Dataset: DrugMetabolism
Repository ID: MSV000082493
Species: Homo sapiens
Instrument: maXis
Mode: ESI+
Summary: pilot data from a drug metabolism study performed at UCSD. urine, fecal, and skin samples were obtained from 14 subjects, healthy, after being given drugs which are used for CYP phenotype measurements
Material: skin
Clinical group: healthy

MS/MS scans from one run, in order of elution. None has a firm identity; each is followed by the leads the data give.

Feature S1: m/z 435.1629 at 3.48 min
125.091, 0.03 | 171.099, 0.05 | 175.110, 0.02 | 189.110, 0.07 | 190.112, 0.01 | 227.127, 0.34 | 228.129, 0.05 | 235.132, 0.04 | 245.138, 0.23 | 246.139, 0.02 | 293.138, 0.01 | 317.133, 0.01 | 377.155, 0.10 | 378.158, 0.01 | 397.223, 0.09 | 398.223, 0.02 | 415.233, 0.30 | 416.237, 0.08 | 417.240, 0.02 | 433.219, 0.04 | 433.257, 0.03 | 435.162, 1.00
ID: Best ion formula, uncertain: C20H28NaO9+. This scan alone may not settle the call.
Peaks:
435.162: C20H28NaO9+ precursor
245.138: C12H21O5+
235.132: C14H19O3+
189.110: C9H17O4+

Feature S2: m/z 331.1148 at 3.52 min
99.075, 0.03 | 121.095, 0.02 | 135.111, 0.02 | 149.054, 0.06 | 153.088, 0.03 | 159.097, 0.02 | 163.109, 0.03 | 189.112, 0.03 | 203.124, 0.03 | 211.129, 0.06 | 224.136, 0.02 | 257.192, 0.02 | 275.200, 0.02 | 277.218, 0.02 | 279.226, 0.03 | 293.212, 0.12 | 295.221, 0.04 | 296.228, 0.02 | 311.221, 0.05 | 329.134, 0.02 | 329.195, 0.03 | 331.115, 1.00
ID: Best ion formula, uncertain: C16H20NaO6+. This scan alone may not settle the call.

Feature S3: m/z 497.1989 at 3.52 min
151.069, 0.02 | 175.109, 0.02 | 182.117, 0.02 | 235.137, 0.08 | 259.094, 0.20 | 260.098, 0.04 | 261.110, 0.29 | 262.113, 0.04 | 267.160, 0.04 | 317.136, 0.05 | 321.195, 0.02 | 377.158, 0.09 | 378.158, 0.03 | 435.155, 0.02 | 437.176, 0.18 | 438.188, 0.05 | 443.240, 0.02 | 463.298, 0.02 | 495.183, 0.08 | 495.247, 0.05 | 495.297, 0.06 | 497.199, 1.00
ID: Best ion formula, uncertain: C22H34NaO11+. This scan alone may not settle the call.
Peaks:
497.199: C22H34NaO11+ precursor
437.176: C20H30NaO9+ loss of C2H4O2
317.136: C16H22NaO5+
267.160: C15H23O4+
175.109: C10H16NaO+

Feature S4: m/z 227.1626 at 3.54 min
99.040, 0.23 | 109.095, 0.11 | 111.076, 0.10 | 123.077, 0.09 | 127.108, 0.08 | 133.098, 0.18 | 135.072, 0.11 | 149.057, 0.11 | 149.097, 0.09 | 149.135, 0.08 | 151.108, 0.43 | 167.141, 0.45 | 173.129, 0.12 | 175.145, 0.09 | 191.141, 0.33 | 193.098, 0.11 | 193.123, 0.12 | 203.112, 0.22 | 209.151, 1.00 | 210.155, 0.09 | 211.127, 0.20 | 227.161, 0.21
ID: Best ion formula, uncertain: C13H23O3+.
Peaks:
227.161: C13H23O3+ precursor
209.151: C13H21O2+ loss of H2O
193.123: C12H17O2+ loss of CH6O
191.141: C13H19O+ loss of 2 H2O
167.141: C11H19O+ loss of C2H4O2

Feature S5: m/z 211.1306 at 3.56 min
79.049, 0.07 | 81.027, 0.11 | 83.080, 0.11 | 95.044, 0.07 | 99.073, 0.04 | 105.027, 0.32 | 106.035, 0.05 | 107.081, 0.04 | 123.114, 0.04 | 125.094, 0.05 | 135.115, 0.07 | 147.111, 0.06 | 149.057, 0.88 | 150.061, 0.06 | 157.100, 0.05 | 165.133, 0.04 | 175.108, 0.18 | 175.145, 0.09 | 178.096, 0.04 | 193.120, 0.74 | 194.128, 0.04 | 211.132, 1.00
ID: Composition C12H19O3+; not identified further. This scan alone may not settle the call.

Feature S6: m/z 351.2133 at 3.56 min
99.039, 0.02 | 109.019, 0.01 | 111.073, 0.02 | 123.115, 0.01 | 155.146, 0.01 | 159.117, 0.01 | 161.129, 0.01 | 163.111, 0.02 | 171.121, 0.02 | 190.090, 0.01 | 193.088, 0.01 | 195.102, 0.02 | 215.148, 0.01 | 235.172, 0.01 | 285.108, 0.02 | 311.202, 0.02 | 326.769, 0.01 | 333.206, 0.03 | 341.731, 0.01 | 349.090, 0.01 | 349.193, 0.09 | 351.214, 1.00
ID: Best ion formula, uncertain: C20H31O5+. This scan alone may not settle the call.

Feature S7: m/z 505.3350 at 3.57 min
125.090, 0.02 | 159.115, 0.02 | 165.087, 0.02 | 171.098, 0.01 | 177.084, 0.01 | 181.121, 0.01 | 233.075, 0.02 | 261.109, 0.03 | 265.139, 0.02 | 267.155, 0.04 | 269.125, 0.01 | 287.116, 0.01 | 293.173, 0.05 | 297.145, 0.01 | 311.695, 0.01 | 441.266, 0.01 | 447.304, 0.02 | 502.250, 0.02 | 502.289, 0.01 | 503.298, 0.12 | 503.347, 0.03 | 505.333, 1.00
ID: Best ion formula, uncertain: C24H50NaO9+. Another ion of the same compound would help confirm this.

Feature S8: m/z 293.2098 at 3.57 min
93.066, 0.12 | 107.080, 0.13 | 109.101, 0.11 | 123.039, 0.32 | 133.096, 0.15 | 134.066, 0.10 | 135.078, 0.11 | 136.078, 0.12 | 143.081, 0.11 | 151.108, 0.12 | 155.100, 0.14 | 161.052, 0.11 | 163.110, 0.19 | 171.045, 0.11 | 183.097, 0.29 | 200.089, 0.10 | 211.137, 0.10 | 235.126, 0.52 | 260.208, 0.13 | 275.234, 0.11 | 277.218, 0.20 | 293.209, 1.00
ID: Best ion formula, uncertain: C18H29O3+. This scan alone may not settle the call.

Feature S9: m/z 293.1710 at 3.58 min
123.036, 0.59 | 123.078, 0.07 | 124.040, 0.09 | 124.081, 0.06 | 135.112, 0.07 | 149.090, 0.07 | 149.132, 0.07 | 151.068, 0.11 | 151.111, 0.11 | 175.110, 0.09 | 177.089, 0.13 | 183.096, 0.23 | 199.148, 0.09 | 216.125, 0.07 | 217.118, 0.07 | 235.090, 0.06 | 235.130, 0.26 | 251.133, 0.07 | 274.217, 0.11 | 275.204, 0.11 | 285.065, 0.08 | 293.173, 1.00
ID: Small ions: 149.090 C5H13N2O3+.

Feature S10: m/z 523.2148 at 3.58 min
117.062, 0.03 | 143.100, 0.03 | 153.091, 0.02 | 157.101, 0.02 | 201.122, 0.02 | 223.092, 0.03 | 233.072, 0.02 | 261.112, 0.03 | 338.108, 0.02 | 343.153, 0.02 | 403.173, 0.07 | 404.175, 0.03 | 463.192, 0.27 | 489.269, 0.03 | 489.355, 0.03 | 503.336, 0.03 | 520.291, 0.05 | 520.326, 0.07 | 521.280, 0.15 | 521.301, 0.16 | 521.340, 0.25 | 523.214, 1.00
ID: Best ion formula, uncertain: C24H36NaO11+. This scan alone may not settle the call.

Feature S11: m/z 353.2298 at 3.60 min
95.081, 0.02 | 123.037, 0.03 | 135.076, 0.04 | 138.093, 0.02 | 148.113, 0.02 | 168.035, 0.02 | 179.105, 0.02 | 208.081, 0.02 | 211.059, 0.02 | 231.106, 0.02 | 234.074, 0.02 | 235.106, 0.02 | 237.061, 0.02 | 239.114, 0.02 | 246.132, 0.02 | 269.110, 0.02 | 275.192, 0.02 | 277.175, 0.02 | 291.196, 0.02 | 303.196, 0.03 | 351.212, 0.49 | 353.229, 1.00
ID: Best ion formula, uncertain: C20H33O5+. Another ion of the same compound would help confirm this.

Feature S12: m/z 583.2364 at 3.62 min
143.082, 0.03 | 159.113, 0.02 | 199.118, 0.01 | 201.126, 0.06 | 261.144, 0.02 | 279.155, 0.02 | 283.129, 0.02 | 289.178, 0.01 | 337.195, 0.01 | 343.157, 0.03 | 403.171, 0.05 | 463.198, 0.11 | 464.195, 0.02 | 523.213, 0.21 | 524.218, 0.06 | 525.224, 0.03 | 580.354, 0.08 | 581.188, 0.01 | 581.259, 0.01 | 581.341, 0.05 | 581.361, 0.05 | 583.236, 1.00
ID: Best ion formula, uncertain: C26H40NaO13+. This scan alone may not settle the call.
Peaks:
583.236: C26H40NaO13+ precursor
523.213: C24H36NaO11+ loss of C2H4O2
463.198: C24H31O9+
403.171: C20H28NaO7+
343.157: C13H27O10+
337.195: C17H30NaO5+
261.144: C14H22NaO3+

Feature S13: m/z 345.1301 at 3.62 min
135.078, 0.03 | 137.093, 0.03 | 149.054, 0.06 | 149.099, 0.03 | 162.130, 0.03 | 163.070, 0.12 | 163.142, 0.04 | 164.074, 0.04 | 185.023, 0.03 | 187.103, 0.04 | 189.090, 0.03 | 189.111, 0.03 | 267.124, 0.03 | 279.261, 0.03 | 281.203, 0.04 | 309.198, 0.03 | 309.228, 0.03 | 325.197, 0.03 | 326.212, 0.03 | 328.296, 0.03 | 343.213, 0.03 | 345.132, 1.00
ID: Best ion formula, uncertain: C17H22NaO6+. This scan alone may not settle the call.

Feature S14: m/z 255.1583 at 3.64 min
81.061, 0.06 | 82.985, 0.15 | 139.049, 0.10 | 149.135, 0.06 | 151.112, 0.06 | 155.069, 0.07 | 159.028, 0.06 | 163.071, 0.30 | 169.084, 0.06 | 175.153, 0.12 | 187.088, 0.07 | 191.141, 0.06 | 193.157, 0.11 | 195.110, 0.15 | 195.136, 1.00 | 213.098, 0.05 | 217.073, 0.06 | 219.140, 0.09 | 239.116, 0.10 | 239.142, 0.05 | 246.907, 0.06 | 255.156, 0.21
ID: C14H23O4+; most likely C14H22O4 as [M+H]+. No structure assigned. This scan alone may not settle the call.
Peaks:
255.156: C14H23O4+ precursor
195.136: C12H19O2+ loss of C2H4O2
193.157: C13H21O+ loss of CH2O3
191.141: C13H19O+ loss of CH2O2 + H2O
169.084: C9H13O3+ loss of C5H10O
155.069: C8H11O3+
151.112: C10H15O+

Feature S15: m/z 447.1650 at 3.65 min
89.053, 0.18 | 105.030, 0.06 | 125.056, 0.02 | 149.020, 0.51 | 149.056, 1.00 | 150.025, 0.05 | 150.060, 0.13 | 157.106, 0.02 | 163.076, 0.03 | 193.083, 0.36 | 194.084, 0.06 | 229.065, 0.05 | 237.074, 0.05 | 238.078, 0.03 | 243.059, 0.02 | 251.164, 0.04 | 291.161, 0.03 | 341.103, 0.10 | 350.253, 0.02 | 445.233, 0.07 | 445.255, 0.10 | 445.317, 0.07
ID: Best ion formula, uncertain: C23H27O9+. This scan alone may not settle the call. Much of the strong signal is not assigned to this ion.

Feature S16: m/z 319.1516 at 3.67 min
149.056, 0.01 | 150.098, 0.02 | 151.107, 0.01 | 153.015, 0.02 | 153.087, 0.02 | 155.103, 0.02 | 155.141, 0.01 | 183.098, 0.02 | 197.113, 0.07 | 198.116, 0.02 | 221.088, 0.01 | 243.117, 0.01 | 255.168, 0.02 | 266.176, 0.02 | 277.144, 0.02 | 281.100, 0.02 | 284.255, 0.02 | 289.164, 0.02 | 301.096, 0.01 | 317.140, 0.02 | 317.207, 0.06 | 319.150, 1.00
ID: Best ion formula, uncertain: C16H24NaO5+.

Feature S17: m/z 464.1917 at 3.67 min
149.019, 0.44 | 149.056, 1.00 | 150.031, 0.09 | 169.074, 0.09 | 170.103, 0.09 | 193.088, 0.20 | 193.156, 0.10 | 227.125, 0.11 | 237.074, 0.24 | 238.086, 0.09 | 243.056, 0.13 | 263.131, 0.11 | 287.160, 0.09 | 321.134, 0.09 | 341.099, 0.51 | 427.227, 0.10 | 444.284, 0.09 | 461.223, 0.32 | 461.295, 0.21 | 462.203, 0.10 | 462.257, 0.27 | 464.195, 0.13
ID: Best ion formula, uncertain: C23H30NO9+. Another ion of the same compound would help confirm this. Much of the strong signal is not assigned to this ion.

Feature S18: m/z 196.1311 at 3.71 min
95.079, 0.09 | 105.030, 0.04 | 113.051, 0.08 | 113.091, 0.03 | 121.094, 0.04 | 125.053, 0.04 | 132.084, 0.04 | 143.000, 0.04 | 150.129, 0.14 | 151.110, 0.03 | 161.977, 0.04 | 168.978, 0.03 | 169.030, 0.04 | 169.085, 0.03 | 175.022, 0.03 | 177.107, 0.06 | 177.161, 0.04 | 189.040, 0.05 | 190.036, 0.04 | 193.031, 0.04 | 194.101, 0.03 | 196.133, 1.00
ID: Composition C11H18NO2+; not identified further. This scan alone may not settle the call.

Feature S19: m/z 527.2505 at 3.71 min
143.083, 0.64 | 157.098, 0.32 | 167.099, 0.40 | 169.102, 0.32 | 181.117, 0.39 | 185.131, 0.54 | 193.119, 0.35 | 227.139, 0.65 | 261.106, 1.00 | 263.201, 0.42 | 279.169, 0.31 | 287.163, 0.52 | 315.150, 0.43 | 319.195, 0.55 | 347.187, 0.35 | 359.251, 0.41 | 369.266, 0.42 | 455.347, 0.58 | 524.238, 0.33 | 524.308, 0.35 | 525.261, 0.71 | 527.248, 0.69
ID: Neutral losses: C6H12O6 to 347.187.

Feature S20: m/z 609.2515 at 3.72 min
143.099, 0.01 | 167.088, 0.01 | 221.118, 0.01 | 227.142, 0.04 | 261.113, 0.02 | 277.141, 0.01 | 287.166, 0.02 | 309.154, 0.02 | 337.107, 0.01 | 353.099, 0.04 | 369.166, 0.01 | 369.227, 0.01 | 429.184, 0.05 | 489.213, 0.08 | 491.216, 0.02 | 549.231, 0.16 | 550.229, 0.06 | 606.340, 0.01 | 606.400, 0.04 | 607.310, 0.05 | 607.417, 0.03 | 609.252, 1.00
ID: Best ion formula, uncertain: C28H42NaO13+.
Peaks:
609.252: C28H42NaO13+ precursor
489.213: C26H33O9+
429.184: C22H30NaO7+
369.227: C20H33O6+
369.166: C20H26NaO5+
337.107: C11H22NaO10+
309.154: C13H25O8+
261.113: C15H17O4+
221.118: C13H17O3+

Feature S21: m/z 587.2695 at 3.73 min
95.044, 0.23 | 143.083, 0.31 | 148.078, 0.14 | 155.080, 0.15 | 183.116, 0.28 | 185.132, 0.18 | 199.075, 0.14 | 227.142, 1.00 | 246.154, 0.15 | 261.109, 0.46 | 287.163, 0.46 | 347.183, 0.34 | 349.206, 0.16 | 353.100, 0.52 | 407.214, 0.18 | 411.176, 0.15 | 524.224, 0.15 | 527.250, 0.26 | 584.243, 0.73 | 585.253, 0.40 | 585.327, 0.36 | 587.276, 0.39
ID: Composition C28H43O13+; not identified further. Another ion of the same compound would help confirm this.

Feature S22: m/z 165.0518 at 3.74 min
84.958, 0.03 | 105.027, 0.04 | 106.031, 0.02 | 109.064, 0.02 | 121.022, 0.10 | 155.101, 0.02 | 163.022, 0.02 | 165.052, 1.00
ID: Best ion formula, uncertain: C7H10NaO3+. This scan alone may not settle the call.
